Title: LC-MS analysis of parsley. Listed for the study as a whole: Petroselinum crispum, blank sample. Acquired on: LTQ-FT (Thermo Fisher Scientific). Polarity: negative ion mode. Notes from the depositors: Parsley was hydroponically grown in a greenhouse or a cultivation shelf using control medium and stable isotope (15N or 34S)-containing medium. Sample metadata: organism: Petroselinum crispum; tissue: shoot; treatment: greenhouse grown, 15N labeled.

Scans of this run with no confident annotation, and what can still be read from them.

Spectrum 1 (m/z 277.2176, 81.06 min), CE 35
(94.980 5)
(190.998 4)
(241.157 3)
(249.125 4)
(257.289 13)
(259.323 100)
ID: Best ion formula, uncertain: C18H29O2-. A better scan would help confirm this. Much of the strong signal is not assigned to this ion.

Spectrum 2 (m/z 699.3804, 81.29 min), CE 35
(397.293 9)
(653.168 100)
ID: Best ion formula, uncertain: C32H59O16-. This ion alone may not settle the call. Much of the strong signal is not assigned to this ion.

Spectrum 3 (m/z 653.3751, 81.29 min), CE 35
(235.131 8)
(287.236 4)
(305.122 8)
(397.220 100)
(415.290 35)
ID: Best ion formula, uncertain: C31H57O14-. A better scan would help confirm this. Much of the strong signal is not assigned to this ion.

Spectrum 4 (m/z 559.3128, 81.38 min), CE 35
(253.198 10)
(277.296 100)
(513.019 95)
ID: Best ion formula, uncertain: C28H47O11-. A better scan would help confirm this. Much of the strong signal is not assigned to this ion.

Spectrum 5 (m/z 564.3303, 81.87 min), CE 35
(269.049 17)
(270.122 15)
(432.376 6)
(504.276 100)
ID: Best ion formula, uncertain: C27H51NO9P-. A better scan would help confirm this.

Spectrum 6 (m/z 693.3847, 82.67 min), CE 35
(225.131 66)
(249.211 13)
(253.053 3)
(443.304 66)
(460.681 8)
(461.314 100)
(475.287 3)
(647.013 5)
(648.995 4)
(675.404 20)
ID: Best ion formula, uncertain: C37H57O12-. A better scan would help confirm this.

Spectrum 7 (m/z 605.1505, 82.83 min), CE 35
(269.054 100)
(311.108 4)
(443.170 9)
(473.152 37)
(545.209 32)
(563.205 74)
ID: Ion formula C28H29O15-; adduct and structure open. A better scan would help confirm this. Much of the strong signal is not assigned to this ion.

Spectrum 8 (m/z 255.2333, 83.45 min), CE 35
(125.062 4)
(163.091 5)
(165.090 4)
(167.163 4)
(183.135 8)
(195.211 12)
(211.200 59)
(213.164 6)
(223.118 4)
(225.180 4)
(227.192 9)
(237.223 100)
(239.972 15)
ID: Best ion formula, uncertain: C16H31O2-.
Assigned peaks: 195.211 = C14H27- (loss of C2H4O2) | 237.223 = C16H29O- (loss of H2O)

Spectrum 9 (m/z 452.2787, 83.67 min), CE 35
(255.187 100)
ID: Best ion formula, uncertain: C21H43NO7P-. A better scan would help confirm this.

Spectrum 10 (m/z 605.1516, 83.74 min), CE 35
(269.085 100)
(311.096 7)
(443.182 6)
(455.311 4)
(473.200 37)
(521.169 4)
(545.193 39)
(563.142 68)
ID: Ion formula C28H29O15-; adduct and structure open. A better scan would help confirm this. Much of the strong signal is not assigned to this ion.

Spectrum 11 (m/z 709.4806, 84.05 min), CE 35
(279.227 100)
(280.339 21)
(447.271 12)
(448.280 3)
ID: Best ion formula, uncertain: C40H70O8P-. A better scan would help confirm this.

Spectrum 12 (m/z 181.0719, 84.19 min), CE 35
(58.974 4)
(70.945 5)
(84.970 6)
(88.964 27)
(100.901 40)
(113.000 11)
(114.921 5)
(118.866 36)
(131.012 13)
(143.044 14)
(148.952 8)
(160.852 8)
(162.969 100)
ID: Best ion formula, uncertain: C6H13O6-. Much of the strong signal is not assigned to this ion.

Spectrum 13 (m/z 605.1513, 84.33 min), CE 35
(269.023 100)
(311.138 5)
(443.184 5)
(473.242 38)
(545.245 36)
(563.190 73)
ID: Ion formula C28H29O15-; adduct and structure open. A better scan would help confirm this. Much of the strong signal is not assigned to this ion.

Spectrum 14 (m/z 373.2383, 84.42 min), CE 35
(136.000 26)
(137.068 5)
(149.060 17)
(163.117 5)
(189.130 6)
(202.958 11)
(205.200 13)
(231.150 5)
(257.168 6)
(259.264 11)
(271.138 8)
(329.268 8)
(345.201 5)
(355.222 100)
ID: Best ion formula, uncertain: C23H33O4-.

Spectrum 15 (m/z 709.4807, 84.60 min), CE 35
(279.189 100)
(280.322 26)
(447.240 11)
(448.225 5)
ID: Likely formula C40H71O8P ([M-H]-, ion C40H70O8P-). Class: Glycerophospholipids. A better scan would help confirm this.

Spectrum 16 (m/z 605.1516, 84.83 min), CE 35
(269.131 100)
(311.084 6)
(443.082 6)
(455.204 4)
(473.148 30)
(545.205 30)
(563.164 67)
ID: Best ion formula, uncertain: C28H29O15-. A better scan would help confirm this.

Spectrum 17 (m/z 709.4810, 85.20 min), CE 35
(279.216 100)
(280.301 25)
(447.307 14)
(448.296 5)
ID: Ion formula C40H70O8P-; adduct and structure open. A better scan would help confirm this.

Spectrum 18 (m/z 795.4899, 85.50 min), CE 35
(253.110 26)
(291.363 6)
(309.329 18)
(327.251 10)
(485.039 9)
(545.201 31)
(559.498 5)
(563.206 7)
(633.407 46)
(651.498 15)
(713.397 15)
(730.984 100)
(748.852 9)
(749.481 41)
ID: Best ion formula, uncertain: C43H71O13-. Much of the strong signal is not assigned to this ion.

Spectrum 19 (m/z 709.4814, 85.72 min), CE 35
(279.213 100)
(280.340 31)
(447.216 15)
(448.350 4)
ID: Tentatively CCCCCC=CCC=CCCCCCCCC(=O)OCC(COP(=O)(O)OC)OC(=O)CCCCCCCC=CCC=CCCCCC or a related isomer (C40H71O8P, [M-H]-). A better scan would help confirm this.
Assigned peaks: 279.213 = C21H27- | 447.216 = C21H36O8P-

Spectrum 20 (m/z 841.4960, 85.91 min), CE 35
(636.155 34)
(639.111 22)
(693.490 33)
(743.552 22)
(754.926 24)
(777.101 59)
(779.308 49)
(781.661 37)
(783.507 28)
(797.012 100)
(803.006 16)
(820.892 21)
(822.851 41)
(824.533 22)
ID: Best ion formula, uncertain: C44H73O15-. This ion alone may not settle the call. Much of the strong signal is not assigned to this ion.

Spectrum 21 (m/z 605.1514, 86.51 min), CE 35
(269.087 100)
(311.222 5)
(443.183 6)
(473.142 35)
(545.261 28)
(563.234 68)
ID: Best ion formula, uncertain: C28H29O15-.

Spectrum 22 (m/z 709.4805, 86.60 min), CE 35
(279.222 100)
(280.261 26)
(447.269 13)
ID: Best ion formula, uncertain: C40H70O8P-. A better scan would help confirm this. Much of the strong signal is not assigned to this ion.

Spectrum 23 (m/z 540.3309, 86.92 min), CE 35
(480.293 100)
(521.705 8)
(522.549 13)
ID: Best ion formula, uncertain: C25H51NO9P-. A better scan would help confirm this. Much of the strong signal is not assigned to this ion.

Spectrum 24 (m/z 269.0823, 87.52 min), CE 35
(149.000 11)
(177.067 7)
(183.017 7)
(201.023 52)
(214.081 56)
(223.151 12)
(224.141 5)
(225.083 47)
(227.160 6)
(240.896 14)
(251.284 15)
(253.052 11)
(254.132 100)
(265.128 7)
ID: Best ion formula, uncertain: C16H13O4-. A better scan would help confirm this. Much of the strong signal is not assigned to this ion.

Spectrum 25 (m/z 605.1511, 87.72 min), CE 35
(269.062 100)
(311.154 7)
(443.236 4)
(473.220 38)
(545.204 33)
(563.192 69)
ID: Ion formula C28H29O15-; adduct and structure open. A better scan would help confirm this. Much of the strong signal is not assigned to this ion.

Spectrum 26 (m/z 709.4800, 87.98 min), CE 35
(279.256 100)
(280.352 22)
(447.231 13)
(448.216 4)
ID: Best ion formula, uncertain: C40H70O8P-. A better scan would help confirm this. Much of the strong signal is not assigned to this ion.

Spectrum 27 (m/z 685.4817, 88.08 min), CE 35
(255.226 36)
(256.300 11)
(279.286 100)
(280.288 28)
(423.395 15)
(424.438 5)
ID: Best ion formula, uncertain: C38H70O8P-. A better scan would help confirm this. Much of the strong signal is not assigned to this ion.

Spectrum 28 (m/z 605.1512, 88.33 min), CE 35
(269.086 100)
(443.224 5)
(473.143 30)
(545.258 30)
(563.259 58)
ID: Best ion formula, uncertain: C28H29O15-. A better scan would help confirm this.

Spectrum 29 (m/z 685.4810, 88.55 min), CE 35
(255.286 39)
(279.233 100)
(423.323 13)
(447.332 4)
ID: [M-H]- of C38H71O8P; probably CCCCCC=CCC=CCCCCCCCC(=O)OC(COC(=O)CCCCCCCCCCCCCCC)COP(=O)(O)OC or a near isomer.
Assigned peaks: 279.233 = C18H31O2- | 423.323 = C22H48O5P-
